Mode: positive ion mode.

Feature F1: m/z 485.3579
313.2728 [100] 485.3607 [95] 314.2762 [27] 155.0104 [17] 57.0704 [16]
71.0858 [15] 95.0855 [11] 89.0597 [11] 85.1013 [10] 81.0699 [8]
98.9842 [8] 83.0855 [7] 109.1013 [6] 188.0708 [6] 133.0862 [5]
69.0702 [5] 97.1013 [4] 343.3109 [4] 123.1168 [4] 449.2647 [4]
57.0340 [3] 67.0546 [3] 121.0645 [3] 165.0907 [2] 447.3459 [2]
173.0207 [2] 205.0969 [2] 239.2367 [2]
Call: Low-mass fragments fit 109.1013 C8H13+, 95.0855 C7H11+, 89.0597 C4H9O2+, 85.1013 C6H13+, 83.0855 C6H11+, 81.0699 C6H9+, 71.0858 C5H11+, 57.0704 C4H9+. Formula: undetermined. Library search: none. It comes off at 5.5 min.

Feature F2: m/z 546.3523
104.1069 [100] [C5H14NO+] 487.2798 [24] [C23H45NaO7P+] 86.0964 [16] [C5H12N+] 146.9818 [16] [C2H5NaO4P+] 546.3535 [7] [C26H54NNaO7P+ precursor]
488.2832 [7] 105.1102 [5] 341.3047 [5] [C21H41O3+] 71.0858 [2]
Call: Likely formula C26H54NO7P ([M+Na]+, ion C26H54NNaO7P+). It comes off at 5.5 min.

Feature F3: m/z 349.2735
349.2734 [100] [C22H37O3+ precursor] 179.1430 [56] [C12H19O+] 123.0805 [27] [C8H11O+] 293.2104 [16] [C18H29O3+] 180.1464 [8]
331.2623 [5] [C22H35O2+] 95.0855 [5] [C7H11+] 81.0700 [5] [C6H9+] 109.0648 [4] [C7H9O+] 69.0701 [4] [C5H9+]
107.0855 [4] [C8H11+] 121.1012 [4] 294.2136 [3] 93.0698 [3] [C7H9+] 109.1012 [3] [C8H13+]
119.0856 [3] [C9H11+] 124.0840 [2] 149.1323 [2] [C11H17+] 83.0856 [2] [C6H11+] 137.0962 [2] [C9H13O+]
133.1012 [2] [C10H13+] 71.0858 [2] 135.1169 [2] 147.1167 [2] 67.0545 [2]
161.1323 [2] 123.1168 [2] 105.0698 [2]
Call: [M+H]+ of C22H36O3; a weak lead is 12,15-Epoxy-13,14-dimethyleicosa-10,12,14-trienoic acid, CCCCCc1oc(C=CCCCCCCCCC(=O)O)c(C)c1C or something close to it. It comes off at 5.5 min.
Possible structures for C22H36O3 [M+H]+ (probability): 12,15-Epoxy-13,14-dimethyleicosa-10,12,14-trienoic acid, CCCCCc1oc(C=CCCCCCCCCC(=O)O)c(C)c1C 0.53 | none of these 0.47

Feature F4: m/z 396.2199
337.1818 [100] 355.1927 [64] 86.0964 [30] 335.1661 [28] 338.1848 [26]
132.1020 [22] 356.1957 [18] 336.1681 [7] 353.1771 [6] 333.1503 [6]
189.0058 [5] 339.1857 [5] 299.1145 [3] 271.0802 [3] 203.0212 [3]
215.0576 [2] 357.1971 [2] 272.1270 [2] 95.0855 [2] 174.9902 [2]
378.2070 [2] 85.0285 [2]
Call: Ranked ion formulas (unconfirmed): C21H34NO4S+ 0.57. Top candidate: [M+H]+ of C21H33NO4S. Under C21H34NO4S+: fragment formulas: 355.1927 C19H31O4S+, 353.1771 C19H29O4S+, 337.1818 C19H29O3S+, 335.1661 C19H27O3S+, 333.1503 C19H25O3S+, 132.1020 C6H14NO2+, 86.0964 C5H12N+. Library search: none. It comes off at 5.5 min.

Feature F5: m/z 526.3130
184.0735 [100] [C5H15NO4P+] 104.1070 [97] [C5H14NO+] 341.3048 [42] [C21H41O3+] 88.0393 [34] [C3H6NO2+] 185.0770 [29]
105.1103 [25] 86.0965 [20] [C5H12N+] 155.0103 [18] [C3H8O5P+] 106.0499 [18] [C3H8NO3+] 342.3083 [12]
57.0703 [8] [C4H9+] 71.0858 [8] [C5H11+] 186.0778 [7] 124.9999 [7] [C2H6O4P+] 60.0812 [6] [C3H10N+]
95.0855 [6] [C7H11+] 85.1012 [6] [C6H13+] 98.9841 [5] [H4O4P+] 507.3642 [5] 87.0997 [5]
421.2710 [5] [C21H42O6P+] 60.0448 [5] [C2H6NO+] 109.1012 [4] 354.2998 [4] 81.0700 [3]
173.0210 [3] 97.1012 [3] 83.0856 [3]
Call: A weak lead: LPS 18:0, C24H48NO9P, [M+H]+. It comes off at 5.5 min.

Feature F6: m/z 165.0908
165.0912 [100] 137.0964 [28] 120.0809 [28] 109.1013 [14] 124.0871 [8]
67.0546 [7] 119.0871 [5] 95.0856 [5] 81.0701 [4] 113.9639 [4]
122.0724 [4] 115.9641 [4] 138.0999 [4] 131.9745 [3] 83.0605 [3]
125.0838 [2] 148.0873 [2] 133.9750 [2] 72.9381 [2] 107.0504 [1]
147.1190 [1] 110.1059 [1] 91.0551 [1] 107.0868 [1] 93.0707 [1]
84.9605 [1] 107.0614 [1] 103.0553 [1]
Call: Mass differences fit CO to 137.0964. Low-mass fragments fit 120.0809 C8H10N+, 109.1013 C8H13+, 95.0856 C7H11+, 81.0701 C6H9+, 67.0546 C5H7+. Possible markers: 120.0809 (phenylalanine immonium). Formula: undetermined. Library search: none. It comes off at 5.5 min.

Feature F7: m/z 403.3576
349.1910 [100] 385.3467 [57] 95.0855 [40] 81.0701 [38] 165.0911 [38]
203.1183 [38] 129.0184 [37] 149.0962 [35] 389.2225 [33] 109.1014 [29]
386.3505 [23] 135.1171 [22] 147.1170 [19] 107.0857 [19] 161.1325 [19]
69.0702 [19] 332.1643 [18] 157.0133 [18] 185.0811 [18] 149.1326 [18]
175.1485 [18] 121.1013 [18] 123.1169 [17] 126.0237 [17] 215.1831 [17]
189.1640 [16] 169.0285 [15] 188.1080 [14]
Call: Mass differences fit H2O to 385.3467. Low-mass fragments fit 161.1325 C12H17+, 149.1326 C11H17+, 147.1170 C11H15+, 135.1171 C10H15+, 123.1169 C9H15+, 109.1014 C8H13+, 107.0857 C8H11+, 95.0855 C7H11+, 81.0701 C6H9+, 69.0702 C5H9+. Formula: undetermined. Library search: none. It comes off at 5.5 min.

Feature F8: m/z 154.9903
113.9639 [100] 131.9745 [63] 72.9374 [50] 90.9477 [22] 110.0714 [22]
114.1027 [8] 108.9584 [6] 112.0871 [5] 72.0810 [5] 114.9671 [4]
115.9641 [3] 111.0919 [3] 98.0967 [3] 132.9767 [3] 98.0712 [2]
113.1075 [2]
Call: Reads as inorganic or metal-containing ion. It comes off at 5.5 min.

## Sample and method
Organism: Mus musculus
MS platform: Q-Exactive
Preparation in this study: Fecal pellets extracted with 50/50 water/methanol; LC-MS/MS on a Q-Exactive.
Medium: high-fat diet
Extract: 50/50 water/methanol
Treatment: room air control
Genotype: LDLR knockout
Latitude and longitude as deposited: 32.84 N, 117.26 W
Material: feces
Cage: 11
Setting: On counter
Time: collection 3
Dose: 4 weeks
Study: Mouse Fecal Metabolites
Tags: Mouse, Fecal, Feces
Accession: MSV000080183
